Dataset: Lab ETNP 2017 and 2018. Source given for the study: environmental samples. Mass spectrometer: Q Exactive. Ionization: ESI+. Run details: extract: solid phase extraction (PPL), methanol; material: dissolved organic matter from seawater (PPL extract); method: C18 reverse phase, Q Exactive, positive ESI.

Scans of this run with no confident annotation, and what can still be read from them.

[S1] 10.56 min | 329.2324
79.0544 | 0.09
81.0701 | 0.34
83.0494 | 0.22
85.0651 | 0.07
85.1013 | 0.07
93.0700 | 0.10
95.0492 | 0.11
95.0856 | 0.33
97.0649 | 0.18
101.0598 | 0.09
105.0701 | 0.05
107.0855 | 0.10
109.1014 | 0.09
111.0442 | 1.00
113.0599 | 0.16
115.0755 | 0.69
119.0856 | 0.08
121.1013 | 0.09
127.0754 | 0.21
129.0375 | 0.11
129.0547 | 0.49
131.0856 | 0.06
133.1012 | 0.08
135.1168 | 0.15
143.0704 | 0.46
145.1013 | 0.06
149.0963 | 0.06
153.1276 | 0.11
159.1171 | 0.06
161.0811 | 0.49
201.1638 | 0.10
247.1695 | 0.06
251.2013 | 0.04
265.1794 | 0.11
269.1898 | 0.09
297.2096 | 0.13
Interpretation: Likely formula C18H32O5 ([M+H]+, ion C18H33O5+). Estimated probability 0.85.
Peaks: 79.0544 = C6H7+ | 81.0701 = C6H9+ | 83.0494 = C5H7O+ | 85.0651 = C5H9O+ | 85.1013 = C6H13+ | 93.0700 = C7H9+ | 95.0492 = C6H7O+ | 95.0856 = C7H11+ | 97.0649 = C6H9O+ | 101.0598 = C5H9O2+ | 105.0701 = C8H9+ | 107.0855 = C8H11+ | 109.1014 = C8H13+ | 111.0442 = C6H7O2+ | 113.0599 = C6H9O2+ | 115.0755 = C6H11O2+ | 119.0856 = C9H11+ | 121.1013 = C9H13+ | 127.0754 = C7H11O2+ | 129.0547 = C6H9O3+ | 131.0856 = C10H11+ | 133.1012 = C10H13+ | 135.1168 = C10H15+ | 143.0704 = C7H11O3+ | 145.1013 = C11H13+ | 149.0963 = C10H13O+ | 153.1276 = C10H17O+ | 159.1171 = C12H15+ | 161.0811 = C7H13O4+ | 201.1638 = C15H21+ | 247.1695 = C16H23O2+ | 251.2013 = C16H27O2+ | 265.1794 = C16H25O3+

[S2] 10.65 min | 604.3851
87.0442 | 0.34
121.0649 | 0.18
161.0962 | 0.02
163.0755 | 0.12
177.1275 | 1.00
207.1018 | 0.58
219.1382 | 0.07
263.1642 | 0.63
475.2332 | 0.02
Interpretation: [M+NH4]+ of C34H50O8, probably Cc1cc(CCC(=O)OCCOCCOCCOC(=O)CCc2cc(C)c(O)c(C(C)(C)C)c2)cc(C(C)(C)C)c1O. Class: Benzene and substituted derivatives. Estimated probability 0.85.
Peaks: 87.0442 = C4H7O2+ | 121.0649 = C8H9O+ | 163.0755 = C10H11O2+ | 177.1275 = C12H17O+ (*Cc1cc(C)c(O)c(C(C)(C)C)c1) | 207.1018 = C12H15O3+ | 219.1382 = C14H19O2+ (*C(=O)CCc1cc(C)c(O)c(C(C)(C)C)c1) | 263.1642 = C16H23O3+ (*CCOC(=O)CCc1cc(C)c(O)c(C(C)(C)C)c1)
Ranked candidates for C34H50O8 [M+NH4]+: Cc1cc(CCC(=O)OCCOCCOCCOC(=O)CCc2cc(C)c(O)c(C(C)(C)C)c2)cc(C(C)(C)C)c1O, p=0.85 | other, p=0.15

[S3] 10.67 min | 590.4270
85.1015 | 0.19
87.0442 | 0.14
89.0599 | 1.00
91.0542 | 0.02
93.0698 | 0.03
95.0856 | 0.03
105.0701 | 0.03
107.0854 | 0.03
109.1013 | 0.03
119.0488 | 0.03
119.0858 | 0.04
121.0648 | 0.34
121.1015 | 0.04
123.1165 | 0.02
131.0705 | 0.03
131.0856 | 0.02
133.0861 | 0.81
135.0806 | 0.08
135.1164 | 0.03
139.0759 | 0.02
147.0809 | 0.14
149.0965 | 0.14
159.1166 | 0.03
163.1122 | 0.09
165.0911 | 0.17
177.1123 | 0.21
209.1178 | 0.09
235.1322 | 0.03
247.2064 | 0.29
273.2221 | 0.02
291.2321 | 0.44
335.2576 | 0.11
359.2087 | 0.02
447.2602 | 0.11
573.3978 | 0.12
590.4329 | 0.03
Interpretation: Tentatively CCCCCCCCCc1ccc(OCCOCCOCCOCCOCCOCCOCCOCCO)cc1 or a related isomer (C31H56O9, [M+NH4]+). Estimated probability 0.52.
Peaks: 85.1015 = C6H13+ | 87.0442 = C4H7O2+ | 121.0648 = C8H9O+ | 135.0806 = C9H11O+ | 147.0809 = C10H11O+ | 149.0965 = C10H13O+ | 163.1122 = C11H15O+ | 165.0911 = C10H13O2+ | 209.1178 = C12H17O3+ | 247.2064 = C17H27O+ | 291.2321 = C19H31O2+ | 447.2602 = C22H39O9+ | 573.3978 = C31H57O9+ | 590.4329 = C31H60NO9+ (precursor)
Ranked candidates for C31H56O9 [M+NH4]+: CCCCCCCCCc1ccc(OCCOCCOCCOCCOCCOCCOCCOCCO)cc1, p=0.30 | CCCCCCC(C)(C)c1ccc(OCCOCCOCCOCCOCCOCCOCCOCCO)cc1, p=0.20 | other, p=0.50

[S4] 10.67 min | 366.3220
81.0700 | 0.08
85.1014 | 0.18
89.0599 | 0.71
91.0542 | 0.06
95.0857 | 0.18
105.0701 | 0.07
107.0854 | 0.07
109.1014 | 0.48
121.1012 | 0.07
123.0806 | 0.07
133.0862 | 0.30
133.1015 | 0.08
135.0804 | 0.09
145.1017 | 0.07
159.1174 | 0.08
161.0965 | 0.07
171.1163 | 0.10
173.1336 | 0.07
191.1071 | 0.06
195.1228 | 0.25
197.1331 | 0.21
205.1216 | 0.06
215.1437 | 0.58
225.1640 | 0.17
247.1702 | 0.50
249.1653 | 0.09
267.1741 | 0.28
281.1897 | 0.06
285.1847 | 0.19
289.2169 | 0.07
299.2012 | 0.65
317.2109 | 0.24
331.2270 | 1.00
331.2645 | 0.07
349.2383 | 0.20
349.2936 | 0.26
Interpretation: Best ion formula, uncertain: C19H44NO5+. Much of the strong signal is not assigned to this ion.

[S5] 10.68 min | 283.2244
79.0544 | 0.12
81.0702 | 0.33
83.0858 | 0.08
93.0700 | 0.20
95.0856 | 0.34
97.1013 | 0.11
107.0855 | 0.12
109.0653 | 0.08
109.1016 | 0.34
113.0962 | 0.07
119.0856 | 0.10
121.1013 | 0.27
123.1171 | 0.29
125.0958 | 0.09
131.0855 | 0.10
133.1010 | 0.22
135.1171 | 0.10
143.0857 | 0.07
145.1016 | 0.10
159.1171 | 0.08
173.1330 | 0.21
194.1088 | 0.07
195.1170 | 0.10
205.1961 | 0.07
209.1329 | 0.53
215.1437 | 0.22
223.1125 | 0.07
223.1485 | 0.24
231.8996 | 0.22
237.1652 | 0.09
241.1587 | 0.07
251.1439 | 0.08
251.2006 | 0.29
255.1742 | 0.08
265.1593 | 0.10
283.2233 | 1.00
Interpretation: The ion is C15H32NaO3+. Another ion of the same compound would help confirm this.

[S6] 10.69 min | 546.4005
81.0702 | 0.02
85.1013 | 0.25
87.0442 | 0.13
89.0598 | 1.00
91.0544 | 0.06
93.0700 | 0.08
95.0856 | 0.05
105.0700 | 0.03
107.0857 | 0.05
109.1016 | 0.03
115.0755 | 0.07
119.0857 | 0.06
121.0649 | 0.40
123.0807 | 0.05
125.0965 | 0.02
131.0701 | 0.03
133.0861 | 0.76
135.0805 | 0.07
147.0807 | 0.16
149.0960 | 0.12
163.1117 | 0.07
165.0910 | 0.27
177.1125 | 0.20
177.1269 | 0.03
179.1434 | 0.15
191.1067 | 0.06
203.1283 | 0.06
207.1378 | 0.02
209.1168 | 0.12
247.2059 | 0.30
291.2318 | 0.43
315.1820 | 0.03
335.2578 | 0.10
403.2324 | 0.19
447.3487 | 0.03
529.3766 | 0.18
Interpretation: Tentatively CCCCCCCCCc1ccc(OCCOCCOCCOCCOCCOCCOCCO)cc1 or a related isomer (C29H52O8, [M+NH4]+). Class: Benzene and substituted derivatives. Estimated probability 0.52.
Peaks: 85.1013 = C6H13+ | 87.0442 = C4H7O2+ | 91.0544 = C7H7+ | 93.0700 = C7H9+ | 95.0856 = C7H11+ | 107.0857 = C8H11+ | 115.0755 = C6H11O2+ | 119.0857 = C9H11+ | 121.0649 = C8H9O+ | 123.0807 = C8H11O+ | 135.0805 = C9H11O+ | 147.0807 = C10H11O+ | 149.0960 = C10H13O+ | 163.1117 = C11H15O+ | 165.0910 = C10H13O2+ | 179.1434 = C12H19O+ | 191.1067 = C12H15O2+ | 203.1283 = C10H19O4+ | 209.1168 = C12H17O3+ | 247.2059 = C17H27O+ | 291.2318 = C19H31O2+ | 403.2324 = C20H35O8+
Ranked candidates for C29H52O8 [M+NH4]+: CCCCCCCCCc1ccc(OCCOCCOCCOCCOCCOCCOCCO)cc1, p=0.22 | CCCCCCC(C)(C)c1ccc(OCCOCCOCCOCCOCCOCCOCCO)cc1, p=0.18 | other, p=0.60

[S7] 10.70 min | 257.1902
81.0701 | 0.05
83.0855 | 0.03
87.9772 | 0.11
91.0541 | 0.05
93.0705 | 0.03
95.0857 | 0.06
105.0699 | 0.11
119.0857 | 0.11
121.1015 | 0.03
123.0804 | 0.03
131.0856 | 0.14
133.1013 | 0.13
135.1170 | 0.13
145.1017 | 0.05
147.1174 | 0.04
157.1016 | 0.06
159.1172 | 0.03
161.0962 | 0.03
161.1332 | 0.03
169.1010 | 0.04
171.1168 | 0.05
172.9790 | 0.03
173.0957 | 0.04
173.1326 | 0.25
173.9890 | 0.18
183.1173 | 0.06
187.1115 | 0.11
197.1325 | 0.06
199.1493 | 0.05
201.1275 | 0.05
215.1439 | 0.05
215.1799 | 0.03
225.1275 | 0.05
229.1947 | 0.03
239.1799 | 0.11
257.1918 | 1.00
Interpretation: Losses from the precursor: H2O to 239.1799, C2H2O to 215.1799, C3H6 to 215.1439, C4H8 to 201.1275. Low-mass fragments fit 173.1326 C13H17+, 171.1168 C13H15+, 169.1010 C13H13+, 161.1332 C12H17+, 159.1172 C12H15+, 157.1016 C12H13+, 147.1174 C11H15+, 145.1017 C11H13+, 135.1170 C10H15+, 133.1013 C10H13+, 131.0856 C10H11+, 123.0804 C8H11O+, 121.1015 C9H13+, 119.0857 C9H11+, 105.0699 C8H9+, 95.0857 C7H11+, 93.0705 C7H9+, 91.0541 C7H7+, 83.0855 C6H11+, 81.0701 C6H9+. Often a marker: 91.0541 (benzyl or tropylium); isomers are possible. Formula: undetermined. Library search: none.

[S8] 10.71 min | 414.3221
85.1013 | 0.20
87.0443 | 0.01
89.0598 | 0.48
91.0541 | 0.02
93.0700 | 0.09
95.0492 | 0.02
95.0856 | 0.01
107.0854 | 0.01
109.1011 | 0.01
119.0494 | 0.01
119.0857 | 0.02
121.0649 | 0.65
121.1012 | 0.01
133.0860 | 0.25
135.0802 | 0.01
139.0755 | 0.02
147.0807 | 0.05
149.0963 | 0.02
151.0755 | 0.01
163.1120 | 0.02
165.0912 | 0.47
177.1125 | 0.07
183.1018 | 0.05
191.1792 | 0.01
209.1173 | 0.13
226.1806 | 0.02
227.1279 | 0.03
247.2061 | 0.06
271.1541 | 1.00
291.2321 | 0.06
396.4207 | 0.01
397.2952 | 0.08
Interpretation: Likely formula C23H40O5 ([M+NH4]+, ion C23H44NO5+). Estimated probability 1.00.
Peaks: 85.1013 = C6H13+ | 93.0700 = C7H9+ | 121.0649 = C8H9O+ | 147.0807 = C10H11O+ | 165.0912 = C10H13O2+ | 183.1018 = C10H15O3+ | 209.1173 = C12H17O3+ | 271.1541 = C14H23O5+ | 397.2952 = C23H41O5+
Ranked candidates for C23H40O5 [M+NH4]+: CCCCCCC(C)(C)c1ccc(OCCOCCOCCOCCO)cc1, p=0.30 | other, p=0.70

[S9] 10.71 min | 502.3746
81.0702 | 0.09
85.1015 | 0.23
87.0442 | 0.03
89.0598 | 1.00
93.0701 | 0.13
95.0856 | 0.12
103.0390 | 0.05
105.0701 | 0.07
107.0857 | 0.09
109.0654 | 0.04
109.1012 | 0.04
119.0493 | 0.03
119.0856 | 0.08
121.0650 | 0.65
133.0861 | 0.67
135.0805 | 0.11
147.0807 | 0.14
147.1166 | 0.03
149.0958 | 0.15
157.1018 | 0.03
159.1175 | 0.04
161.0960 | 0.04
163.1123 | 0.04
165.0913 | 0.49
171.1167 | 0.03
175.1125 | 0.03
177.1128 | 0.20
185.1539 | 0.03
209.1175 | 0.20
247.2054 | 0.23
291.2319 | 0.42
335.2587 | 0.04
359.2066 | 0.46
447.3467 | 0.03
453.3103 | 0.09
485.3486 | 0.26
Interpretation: Tentatively CCCCCCCCCc1ccc(OCCOCCOCCOCCOCCOCCO)cc1 or a related isomer (C27H48O7, [M+NH4]+). Class: Benzene and substituted derivatives. Estimated probability 0.51.
Peaks: 81.0702 = C6H9+ | 85.1015 = C6H13+ | 93.0701 = C7H9+ | 95.0856 = C7H11+ | 103.0390 = C4H7O3+ | 105.0701 = C8H9+ | 107.0857 = C8H11+ | 109.1012 = C8H13+ | 119.0856 = C9H11+ | 121.0650 = C8H9O+ | 135.0805 = C9H11O+ | 147.0807 = C10H11O+ | 149.0958 = C10H13O+ | 161.0960 = C11H13O+ | 165.0913 = C10H13O2+ | 209.1175 = C12H17O3+ | 247.2054 = C17H27O+ | 359.2066 = C18H31O7+ | 485.3486 = C27H49O7+
Ranked candidates for C27H48O7 [M+NH4]+: CCCCCCC(C)(C)c1ccc(OCCOCCOCCOCCOCCOCCO)cc1, p=0.21 | CCCCCCCCCc1ccc(OCCOCCOCCOCCOCCOCCO)cc1, p=0.14 | other, p=0.65

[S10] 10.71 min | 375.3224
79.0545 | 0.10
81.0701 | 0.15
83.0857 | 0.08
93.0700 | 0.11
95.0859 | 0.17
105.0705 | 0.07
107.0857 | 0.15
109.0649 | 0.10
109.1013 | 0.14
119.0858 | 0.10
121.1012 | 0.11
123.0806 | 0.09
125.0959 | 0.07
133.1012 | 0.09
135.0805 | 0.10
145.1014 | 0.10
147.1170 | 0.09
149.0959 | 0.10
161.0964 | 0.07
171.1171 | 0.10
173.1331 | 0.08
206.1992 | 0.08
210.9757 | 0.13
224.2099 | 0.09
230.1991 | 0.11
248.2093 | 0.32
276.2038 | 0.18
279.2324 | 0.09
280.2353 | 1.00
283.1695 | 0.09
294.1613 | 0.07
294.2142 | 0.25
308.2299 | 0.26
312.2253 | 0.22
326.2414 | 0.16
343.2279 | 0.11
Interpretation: Best ion formula, uncertain: C20H43N2O4+. Another ion of the same compound would help confirm this.

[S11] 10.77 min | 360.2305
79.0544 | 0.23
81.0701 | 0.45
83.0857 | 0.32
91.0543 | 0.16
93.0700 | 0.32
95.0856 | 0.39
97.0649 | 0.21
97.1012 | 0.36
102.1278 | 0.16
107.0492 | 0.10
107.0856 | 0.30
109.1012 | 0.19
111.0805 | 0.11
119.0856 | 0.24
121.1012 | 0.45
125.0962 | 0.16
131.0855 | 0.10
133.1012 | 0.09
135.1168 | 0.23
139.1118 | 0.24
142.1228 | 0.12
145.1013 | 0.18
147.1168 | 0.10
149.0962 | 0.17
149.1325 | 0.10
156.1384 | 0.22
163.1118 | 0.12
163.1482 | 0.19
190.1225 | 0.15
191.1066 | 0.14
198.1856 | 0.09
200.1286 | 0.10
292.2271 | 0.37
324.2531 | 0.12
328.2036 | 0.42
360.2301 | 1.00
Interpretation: Losses from the precursor: CH4O to 328.2036, HCl to 324.2531. Low-mass fragments fit 163.1482 C12H19+, 163.1118 C11H15O+, 156.1384 C9H18NO+, 149.1325 C11H17+, 149.0962 C10H13O+, 147.1168 C11H15+, 145.1013 C11H13+, 142.1228 C8H16NO+, 139.1118 C9H15O+, 135.1168 C10H15+, 133.1012 C10H13+, 131.0855 C10H11+, 125.0962 C8H13O+, 121.1012 C9H13+, 119.0856 C9H11+, 111.0805 C7H11O+, 109.1012 C8H13+, 107.0856 C8H11+, 107.0492 C7H7O+, 102.1278 C6H16N+, 97.1012 C7H13+, 97.0649 C6H9O+, 95.0856 C7H11+, 93.0700 C7H9+, 91.0543 C7H7+, 83.0857 C6H11+, 81.0701 C6H9+, 79.0544 C6H7+. Often a marker: 91.0543 (benzyl or tropylium); isomers are possible. Candidate ion formulas, none certain: C18H35NO4P+ (score 0.20, explains 100%). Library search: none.

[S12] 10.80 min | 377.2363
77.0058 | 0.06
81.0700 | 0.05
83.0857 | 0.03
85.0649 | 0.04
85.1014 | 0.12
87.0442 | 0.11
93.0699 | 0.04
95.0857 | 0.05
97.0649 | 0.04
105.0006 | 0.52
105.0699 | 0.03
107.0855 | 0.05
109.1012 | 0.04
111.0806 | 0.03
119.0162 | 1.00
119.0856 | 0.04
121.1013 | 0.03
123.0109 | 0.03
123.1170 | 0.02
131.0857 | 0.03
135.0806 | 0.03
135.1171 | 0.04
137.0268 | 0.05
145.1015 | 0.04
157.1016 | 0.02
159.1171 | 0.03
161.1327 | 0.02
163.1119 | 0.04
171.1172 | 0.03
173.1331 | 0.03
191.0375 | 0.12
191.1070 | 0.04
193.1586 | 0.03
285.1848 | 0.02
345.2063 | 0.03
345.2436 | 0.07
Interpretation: Likely formula C19H36O5S ([M+H]+, ion C19H37O5S+). Class: Carboxylic acids and derivatives. Estimated probability 0.88.
Peaks: 77.0058 = C2H5OS+ | 81.0700 = C6H9+ | 85.1014 = C6H13+ | 87.0442 = C4H7O2+ | 95.0857 = C7H11+ | 105.0006 = C3H5O2S+ | 107.0855 = C8H11+ | 109.1012 = C8H13+ | 119.0162 = C4H7O2S+ | 135.1171 = C10H15+ | 137.0268 = C4H9O3S+ | 191.0375 = C7H11O4S+

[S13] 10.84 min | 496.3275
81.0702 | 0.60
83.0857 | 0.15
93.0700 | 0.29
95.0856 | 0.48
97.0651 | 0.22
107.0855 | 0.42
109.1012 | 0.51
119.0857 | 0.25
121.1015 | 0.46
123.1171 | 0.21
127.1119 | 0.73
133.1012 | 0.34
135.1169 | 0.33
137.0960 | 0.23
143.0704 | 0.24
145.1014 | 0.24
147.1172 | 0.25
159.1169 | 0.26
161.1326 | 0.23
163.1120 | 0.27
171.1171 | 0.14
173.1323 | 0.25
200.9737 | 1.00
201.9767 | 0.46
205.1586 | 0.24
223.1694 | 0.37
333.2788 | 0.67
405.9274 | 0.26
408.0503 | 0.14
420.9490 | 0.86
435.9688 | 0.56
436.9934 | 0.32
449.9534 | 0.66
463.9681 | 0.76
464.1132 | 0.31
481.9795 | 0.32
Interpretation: The ion is C27H46NO7+. A better scan would help confirm this. Estimated probability 0.94.
Peaks: 81.0702 = C6H9+ | 83.0857 = C6H11+ | 93.0700 = C7H9+ | 95.0856 = C7H11+ | 97.0651 = C6H9O+ | 107.0855 = C8H11+ | 109.1012 = C8H13+ | 119.0857 = C9H11+ | 121.1015 = C9H13+ | 123.1171 = C9H15+ | 127.1119 = C8H15O+ | 133.1012 = C10H13+ | 135.1169 = C10H15+ | 137.0960 = C9H13O+ | 143.0704 = C7H11O3+ | 145.1014 = C11H13+ | 147.1172 = C11H15+ | 159.1169 = C12H15+ | 161.1326 = C12H17+ | 163.1120 = C11H15O+ | 171.1171 = C13H15+ | 173.1323 = C13H17+ | 205.1586 = C14H21O+ | 223.1694 = C14H23O2+ | 333.2788 = C22H37O2+

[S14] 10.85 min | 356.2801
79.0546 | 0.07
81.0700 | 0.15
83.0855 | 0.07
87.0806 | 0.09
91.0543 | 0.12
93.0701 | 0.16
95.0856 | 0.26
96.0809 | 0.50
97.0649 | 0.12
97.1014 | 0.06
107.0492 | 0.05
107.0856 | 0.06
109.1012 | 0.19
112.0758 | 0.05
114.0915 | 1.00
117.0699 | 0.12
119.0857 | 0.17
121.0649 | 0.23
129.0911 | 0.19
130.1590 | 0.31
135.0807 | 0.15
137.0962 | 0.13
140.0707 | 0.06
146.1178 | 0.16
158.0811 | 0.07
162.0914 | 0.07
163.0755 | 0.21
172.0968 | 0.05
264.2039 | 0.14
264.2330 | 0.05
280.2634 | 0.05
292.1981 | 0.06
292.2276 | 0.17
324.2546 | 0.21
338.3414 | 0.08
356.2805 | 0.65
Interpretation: Likely formula C20H37NO4 ([M+H]+, ion C20H38NO4+). Estimated probability 0.86.
Peaks: 79.0546 = C6H7+ | 81.0700 = C6H9+ | 83.0855 = C6H11+ | 87.0806 = C5H11O+ | 91.0543 = C7H7+ | 93.0701 = C7H9+ | 95.0856 = C7H11+ | 96.0809 = C6H10N+ | 97.0649 = C6H9O+ | 97.1014 = C7H13+ | 107.0492 = C7H7O+ | 107.0856 = C8H11+ | 109.1012 = C8H13+ | 112.0758 = C6H10NO+ | 114.0915 = C6H12NO+ | 117.0699 = C9H9+ | 119.0857 = C9H11+ | 121.0649 = C8H9O+ | 129.0911 = C7H13O2+ | 130.1590 = C8H20N+ | 135.0807 = C9H11O+ | 137.0962 = C9H13O+ | 140.0707 = C7H10NO2+ | 146.1178 = C7H16NO2+ | 158.0811 = C7H12NO3+ | 162.0914 = C10H12NO+ | 163.0755 = C10H11O2+ | 172.0968 = C8H14NO3+ | 264.2330 = C17H30NO+ | 280.2634 = C18H34NO+ | 292.2276 = C18H30NO2+ | 324.2546 = C19H34NO3+ | 356.2805 = C20H38NO4+ (precursor)

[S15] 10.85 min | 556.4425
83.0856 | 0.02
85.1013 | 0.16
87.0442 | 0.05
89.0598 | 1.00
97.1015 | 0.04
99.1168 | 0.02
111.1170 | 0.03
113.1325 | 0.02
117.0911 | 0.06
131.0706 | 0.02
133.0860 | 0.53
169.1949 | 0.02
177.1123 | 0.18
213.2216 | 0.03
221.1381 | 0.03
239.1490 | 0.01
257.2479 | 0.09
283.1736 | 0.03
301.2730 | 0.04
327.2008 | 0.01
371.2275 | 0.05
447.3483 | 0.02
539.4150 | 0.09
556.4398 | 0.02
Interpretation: Tentatively Octaethylene glycol monododecyl ether, CCCCCCCCCCCCOCCOCCOCCOCCOCCOCCOCCOCCO or a related isomer (C28H58O9, [M+NH4]+). Class: Organooxygen compounds. Estimated probability 0.58.
Peaks: 85.1013 = C6H13+ | 87.0442 = C4H7O2+ | 89.0598 = C4H9O2+ | 97.1015 = C7H13+ | 117.0911 = C6H13O2+ | 133.0860 = C6H13O3+ | 177.1123 = C8H17O4+ | 257.2479 = C16H33O2+ | 301.2730 = C18H37O3+ | 371.2275 = C16H35O9+ | 539.4150 = C28H59O9+ | 556.4398 = C28H62NO9+ (precursor)
Ranked candidates for C28H58O9 [M+NH4]+: Octaethylene glycol monododecyl ether, CCCCCCCCCCCCOCCOCCOCCOCCOCCOCCOCCOCCO, p=0.58 | other, p=0.42
